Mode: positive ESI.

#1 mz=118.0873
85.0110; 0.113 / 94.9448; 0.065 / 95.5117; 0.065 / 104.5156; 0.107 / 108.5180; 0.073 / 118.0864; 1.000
Tentative composition C5H12NO2+. A better scan would help confirm this. It comes off at 446 s.

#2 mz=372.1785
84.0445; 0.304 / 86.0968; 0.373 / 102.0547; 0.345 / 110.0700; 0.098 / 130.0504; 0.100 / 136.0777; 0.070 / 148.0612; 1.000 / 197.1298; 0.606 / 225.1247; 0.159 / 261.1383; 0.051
C16H26N3O7+; most likely C16H25N3O7 as [M+H]+. No structure assigned. It comes off at 131 s.
Annotated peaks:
  225.1247: C11H17N2O3+ (C5H9NO4 lost)
  197.1298: C10H17N2O2+ (C6H9NO5 lost)
  148.0612: C5H10NO4+
  130.0504: C5H8NO3+
  102.0547: C4H8NO2+
  86.0968: C5H12N+
  84.0445: C4H6NO+
Ranked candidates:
  CC(C)CC(NC(=O)C1CCC(=O)N1)C(=O)NC(CCC(=O)O)C(=O)O as [M+H]+ (in silico) (15%)
  Glu-Leu-Glu, CC(C)CC(NC(=O)C(N)CCC(=O)O)C(=O)NC(CCC(=O)O)C(=O)O as [M+H-H2O]+ (10%)
  not listed (75%)

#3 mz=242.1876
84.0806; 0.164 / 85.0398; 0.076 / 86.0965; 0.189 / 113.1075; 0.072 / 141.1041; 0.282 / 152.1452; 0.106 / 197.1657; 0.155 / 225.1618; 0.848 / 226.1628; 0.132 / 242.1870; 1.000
C12H24N3O2+; most likely C12H23N3O2 as [M+H]+. No structure assigned. It comes off at 36 s.
Annotated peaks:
  242.1870: precursor
  225.1618: C12H21N2O2+ (NH3 lost)
  197.1657: C11H21N2O+ (CH3NO lost)
  113.1075: C6H13N2+ (C6H11NO2 lost)
  86.0965: C5H12N+ (C7H12N2O2 lost)
  85.0398: C3H5N2O+ (C9H19NO lost)
  84.0806: C5H10N+ (C7H14N2O2 lost)
Ranked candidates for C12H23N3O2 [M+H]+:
  3-(4-aminobutyl)-6-(2-methylpropyl)piperazine-2,5-dione, CC(C)CC1NC(=O)C(CCCCN)NC1=O (40%)
  3-(4-aminobutyl)-6-[(2S)-butan-2-yl]piperazine-2,5-dione, CCC(C)C1NC(=O)C(CCCCN)NC1=O (in silico) (10%)
  not listed (50%)

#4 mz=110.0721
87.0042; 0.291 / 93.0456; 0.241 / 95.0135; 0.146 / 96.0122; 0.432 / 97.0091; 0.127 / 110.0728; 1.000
Tentative composition C5H8N3+. A better scan would help confirm this. It comes off at 718 s.

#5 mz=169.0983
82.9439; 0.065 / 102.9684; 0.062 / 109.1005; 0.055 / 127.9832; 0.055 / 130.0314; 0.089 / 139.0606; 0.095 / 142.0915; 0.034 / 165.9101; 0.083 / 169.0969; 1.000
Ion formula C8H13N2O2+; adduct and structure open. A better scan would help confirm this. It comes off at 243 s.

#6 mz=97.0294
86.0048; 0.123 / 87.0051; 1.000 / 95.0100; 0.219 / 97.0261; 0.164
Ion formula C5H5O2+; adduct and structure open. A better scan would help confirm this. It comes off at 746 s.

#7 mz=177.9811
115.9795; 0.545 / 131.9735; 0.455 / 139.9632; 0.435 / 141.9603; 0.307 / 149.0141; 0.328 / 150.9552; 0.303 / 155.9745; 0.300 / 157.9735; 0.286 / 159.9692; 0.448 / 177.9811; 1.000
Tentative composition C4H4NO5S+. It comes off at 612 s.

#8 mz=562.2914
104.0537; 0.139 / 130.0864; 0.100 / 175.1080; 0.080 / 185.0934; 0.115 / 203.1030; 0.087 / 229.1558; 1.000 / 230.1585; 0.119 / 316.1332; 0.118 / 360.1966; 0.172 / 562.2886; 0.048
C24H44N5O8S+; most likely C24H43N5O8S as [M+H]+. No structure assigned. It comes off at 152 s.
Annotated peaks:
  562.2886: precursor
  360.1966: C16H30N3O4S+
  316.1332: C13H22N3O4S+
  229.1558: C11H21N2O3+
  203.1030: C8H15N2O4+
  185.0934: C8H13N2O3+
  175.1080: C7H15N2O3+
  130.0864: C6H12NO2+
  104.0537: C4H10NS+

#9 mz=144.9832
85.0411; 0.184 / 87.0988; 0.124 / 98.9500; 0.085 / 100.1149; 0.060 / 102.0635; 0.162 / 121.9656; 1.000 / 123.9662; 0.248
Likely inorganic or metal-containing ion. It comes off at 474 s.

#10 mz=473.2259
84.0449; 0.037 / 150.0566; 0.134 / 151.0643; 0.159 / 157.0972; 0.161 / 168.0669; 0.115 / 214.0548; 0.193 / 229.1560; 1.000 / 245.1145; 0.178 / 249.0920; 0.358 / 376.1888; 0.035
By mass alone: 168.0669 C8H10NO3+. Tentative formulas, best first: C20H33N4O9+ (89% of fragment height). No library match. It comes off at 114 s.

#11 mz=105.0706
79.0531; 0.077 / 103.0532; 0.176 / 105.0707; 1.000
Ion formula C8H9+; adduct and structure open. A better scan would help confirm this. It comes off at 723 s.

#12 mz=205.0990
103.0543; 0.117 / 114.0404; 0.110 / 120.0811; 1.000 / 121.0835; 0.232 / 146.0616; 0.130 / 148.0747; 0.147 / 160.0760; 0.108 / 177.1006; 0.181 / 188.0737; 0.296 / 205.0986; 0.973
C11H13N2O2+; most likely C11H12N2O2 as [M+H]+. No structure assigned. A better scan would help confirm this. It comes off at 87 s.
Annotated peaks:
  205.0986: precursor
  160.0760: C10H10NO+ (CH3NO lost)
  146.0616: C9H8NO+ (C2H5NO lost)
  120.0811: C8H10N+ (C3H3NO2 lost)
  103.0543: C8H7+ (C3H6N2O2 lost)
Ranked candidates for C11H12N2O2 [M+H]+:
  O=C1CNC(=O)C(Cc2ccccc2)N1 (38%)
  5-benzyl-1,3-diazinane-4,6-dione, O=C1NCNC(=O)C1Cc1ccccc1 (3%)
  not listed (59%)

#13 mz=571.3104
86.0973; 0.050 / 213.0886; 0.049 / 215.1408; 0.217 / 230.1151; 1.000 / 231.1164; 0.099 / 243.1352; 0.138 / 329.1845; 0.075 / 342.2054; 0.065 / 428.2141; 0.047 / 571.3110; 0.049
[M+H]+ of C25H42N6O9; a weak lead is CCC(C)C(NC(=O)C(N)CCC(=O)O)C(=O)NC(C(=O)N1CCCC1C(=O)NC(CC(N)=O)C(=O)O)C(C)C or something close to it. It comes off at 136 s.
Annotated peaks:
  571.3110: precursor
  428.2141: C18H30N5O7+ (C7H13NO2 lost)
  329.1845: C14H25N4O5+
  230.1151: C9H16N3O4+
  215.1408: C10H19N2O3+
  86.0973: C5H12N+
Ranked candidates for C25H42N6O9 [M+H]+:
  CCC(C)C(NC(=O)C(N)CCC(=O)O)C(=O)NC(C(=O)N1CCCC1C(=O)NC(CC(N)=O)C(=O)O)C(C)C (13%)
  not listed (87%)

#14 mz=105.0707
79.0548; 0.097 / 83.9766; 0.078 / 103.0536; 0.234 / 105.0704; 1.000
Ion formula C8H9+; adduct and structure open. It comes off at 192 s.

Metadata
MS platform: maXis 4G
This injection: method: direct injection, maXis 4G; run type: blank
Title: AMG Bloom Attack untreated supernatant
MassIVE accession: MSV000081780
